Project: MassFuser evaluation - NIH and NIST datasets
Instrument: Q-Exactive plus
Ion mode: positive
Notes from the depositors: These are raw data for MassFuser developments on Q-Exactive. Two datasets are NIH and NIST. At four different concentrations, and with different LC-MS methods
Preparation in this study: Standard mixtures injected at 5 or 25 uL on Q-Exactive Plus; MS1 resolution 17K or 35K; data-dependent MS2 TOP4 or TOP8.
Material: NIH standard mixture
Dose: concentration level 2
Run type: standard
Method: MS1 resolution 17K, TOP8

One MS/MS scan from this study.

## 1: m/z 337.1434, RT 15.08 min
1. 86.8749[4]
2. 94.0477[5]
3. 233.0811[100] "C13H13O4+"
4. 251.0927[8]
5. 337.1435[58] "C21H21O4+ (precursor)"
What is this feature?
Likely formula C21H20O4 ([M+H]+, ion C21H21O4+).
Candidates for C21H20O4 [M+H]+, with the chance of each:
Cc1c(O)c2c(c(C(=O)C=Cc3ccccc3)c1O)OC(C)(C)C=C2: 0.24
Cedreprenone, COc1cc(O)c2c(c1C(=O)C=Cc1ccccc1)OC(C)(C)C=C2: 0.03
not listed: 0.73
